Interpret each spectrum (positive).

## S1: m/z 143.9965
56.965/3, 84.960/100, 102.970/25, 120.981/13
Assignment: Probably not a sample metabolite as such: calcium adduct ion, CaC4H5N2Na+. Eluted at 0.2 min.

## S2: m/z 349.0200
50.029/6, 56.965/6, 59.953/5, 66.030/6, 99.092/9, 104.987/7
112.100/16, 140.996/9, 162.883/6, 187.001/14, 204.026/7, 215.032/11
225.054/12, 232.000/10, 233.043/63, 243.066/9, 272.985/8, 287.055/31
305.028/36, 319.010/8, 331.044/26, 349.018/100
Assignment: Neutral losses: CH2O to 319.010. Fragments with one fitting formula: 99.092 C5H11N2+. No formula scored well. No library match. Eluted at 0.4 min.

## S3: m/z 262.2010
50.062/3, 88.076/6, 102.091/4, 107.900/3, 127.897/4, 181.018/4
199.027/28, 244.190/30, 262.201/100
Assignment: Tentative composition C13H28NO4+. Eluted at 2.2 min.
Possible structures for C13H27NO4 [M+H]+ (probability): 11% 2-heptyl-2-(hydroxymethyl)piperidine-3,4,5-triol, CCCCCCCC1(CO)NCC(O)C(O)C1O; 6% CCCCCCCC(O)C1NC(CO)C(O)C1O; 5% 2-heptyl-6-(hydroxymethyl)piperidine-3,4,5-triol, CCCCCCCC1NC(CO)C(O)C(O)C1O; 78% other
Fragment ions: 262.201 precursor; 244.190 C13H26NO3+ (H2O lost); 102.091 C5H12NO+ (C8H16O3 lost); 88.076 C4H10NO+ (C9H18O3 lost)

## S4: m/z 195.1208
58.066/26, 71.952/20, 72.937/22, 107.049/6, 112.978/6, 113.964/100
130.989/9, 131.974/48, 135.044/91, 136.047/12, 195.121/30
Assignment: The ion is C11H16NO2+. The selected precursor is its M+1 isotope peak. Eluted at 2.4 min.

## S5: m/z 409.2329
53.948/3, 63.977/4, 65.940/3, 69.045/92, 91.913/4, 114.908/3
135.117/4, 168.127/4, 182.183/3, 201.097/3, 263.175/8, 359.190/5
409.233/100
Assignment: Fragments with one fitting formula: 69.045 C3H5N2+. Tentative formulas, best first: C21H33N2O6+, score 0.23. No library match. Eluted at 3.1 min.

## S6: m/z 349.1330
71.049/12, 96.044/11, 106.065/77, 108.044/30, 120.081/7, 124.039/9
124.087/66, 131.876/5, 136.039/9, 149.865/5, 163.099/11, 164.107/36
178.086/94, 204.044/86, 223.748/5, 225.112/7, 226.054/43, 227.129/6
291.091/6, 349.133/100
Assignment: [M+H]+ of C16H20N4O3S; a weak lead is Cc1cc(C)nc(NS(=O)(=O)c2ccc(NC(=O)C(C)C)cc2)n1 or something close to it. Class: Benzene and substituted derivatives. Eluted at 3.5 min.
Fragment ions: 349.133 precursor; 291.091 C13H15N4O2S+ (C3H6O lost); 227.129 C13H15N4+ (C3H6O3S lost); 226.054 C10H12NO3S+ (C6H9N3 lost); 225.112 C13H13N4+ (C3H8O3S lost); 178.086 C10H12NO2+ (C6H9N3OS lost); 164.107 C10H14NO+ (C6H7N3O2S lost); 163.099 C10H13NO+•; 136.039 C7H6NO2+; 124.087 C6H10N3+; 124.039 C6H6NO2+; 120.081 C8H10N+; 108.044 C6H6NO+; 106.065 C7H8N+; 96.044 C5H6NO+; 71.049 C4H7O+

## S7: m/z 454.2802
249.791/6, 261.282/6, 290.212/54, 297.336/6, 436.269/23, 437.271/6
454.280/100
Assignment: Tentative composition C24H40NO7+. This scan alone may not settle the call. Eluted at 3.6 min.
Fragment ions: 454.280 precursor; 436.269 C24H38NO6+ (H2O lost); 290.212 C18H28NO2+ (C6H12O5 lost)

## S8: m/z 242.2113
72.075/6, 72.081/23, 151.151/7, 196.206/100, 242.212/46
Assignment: Ion C14H28NO2+, likely [M+H]+ of C14H27NO2; structure open. Class: Carboxylic acids and derivatives. Eluted at 4.4 min.
Fragment ions: 242.212 precursor; 196.206 C13H26N+ (CH2O2 lost); 72.081 C4H10N+ (C10H18O2 lost)

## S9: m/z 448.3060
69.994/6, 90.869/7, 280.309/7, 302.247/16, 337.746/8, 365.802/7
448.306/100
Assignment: Tentative composition C26H42NO5+. Eluted at 5.0 min.

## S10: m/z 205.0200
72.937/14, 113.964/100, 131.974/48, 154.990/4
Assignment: Reads as inorganic or metal-containing ion. Eluted at 5.1 min.

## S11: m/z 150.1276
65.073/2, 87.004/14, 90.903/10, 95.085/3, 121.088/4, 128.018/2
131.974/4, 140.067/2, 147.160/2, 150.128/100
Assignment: The ion is C10H16N+. Eluted at 5.1 min.

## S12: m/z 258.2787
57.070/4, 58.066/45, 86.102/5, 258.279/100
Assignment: Ion C16H36NO+, likely [M+H]+ of C16H35NO; structure open. Eluted at 6.2 min.
Fragment ions: 258.279 precursor; 58.066 C3H8N+; 57.070 C4H9+

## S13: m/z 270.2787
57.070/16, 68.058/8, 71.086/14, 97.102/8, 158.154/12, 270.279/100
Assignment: Ion C17H36NO+, likely [M+H]+ of C17H35NO; structure open. Eluted at 7.8 min.
Possible structures for C17H35NO [M+H]+ (probability): 23% N-octylnonanamide, CCCCCCCCNC(=O)CCCCCCCC; 4% 7-methyl-N-octyloctanamide, CCCCCCCCNC(=O)CCCCCC(C)C; 73% other
Fragment ions: 270.279 precursor; 158.154 C9H20NO+ (C8H16 lost); 71.086 C5H11+ (C12H25NO lost); 57.070 C4H9+

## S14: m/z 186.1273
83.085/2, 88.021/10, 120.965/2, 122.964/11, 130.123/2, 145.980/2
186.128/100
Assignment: No formula scored well. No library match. Eluted at 8.5 min.

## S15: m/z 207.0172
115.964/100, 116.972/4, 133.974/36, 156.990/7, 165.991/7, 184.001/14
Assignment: Reads as inorganic or metal-containing ion. This scan alone may not settle the call. Eluted at 11.2 min.

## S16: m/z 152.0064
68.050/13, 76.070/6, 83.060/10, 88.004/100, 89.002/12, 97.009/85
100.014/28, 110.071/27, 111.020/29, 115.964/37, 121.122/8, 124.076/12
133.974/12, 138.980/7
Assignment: No formula scored well. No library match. Eluted at 11.7 min.

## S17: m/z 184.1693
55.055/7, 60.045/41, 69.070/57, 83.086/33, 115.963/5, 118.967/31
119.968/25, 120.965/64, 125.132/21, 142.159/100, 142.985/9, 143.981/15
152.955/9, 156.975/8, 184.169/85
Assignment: The ion is C11H22NO+. This scan alone may not settle the call. Eluted at 11.8 min.
Fragment ions: 184.169 precursor; 142.159 C9H20N+ (C2H2O lost); 125.132 C9H17+ (C2H5NO lost); 83.086 C6H11+ (C5H11NO lost); 69.070 C5H9+ (C6H13NO lost); 60.045 C2H6NO+ (C9H16 lost); 55.055 C4H7+ (C7H15NO lost)

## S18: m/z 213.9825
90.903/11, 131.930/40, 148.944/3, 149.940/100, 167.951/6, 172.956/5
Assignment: Reads as inorganic or metal-containing ion. Eluted at 11.9 min.

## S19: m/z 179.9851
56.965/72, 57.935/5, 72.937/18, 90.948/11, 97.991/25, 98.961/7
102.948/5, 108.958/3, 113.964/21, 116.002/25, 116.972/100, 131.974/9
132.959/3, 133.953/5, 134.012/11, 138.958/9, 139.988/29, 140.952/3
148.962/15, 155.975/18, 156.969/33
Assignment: Reads as inorganic or metal-containing ion. Eluted at 11.9 min.

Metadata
Source: Homo sapiens
Acquired on: Q Exactive
Preparation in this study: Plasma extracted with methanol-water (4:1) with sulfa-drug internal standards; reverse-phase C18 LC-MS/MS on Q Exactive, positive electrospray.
Method: C18 positive mode Q Exactive
Extract: methanol-water (4:1)
Sampling clock time: 23:15
Time: Visit1
Material: blood plasma
Clinical group: sleep deprivation
Study: ONR Primary - Human-Plasma
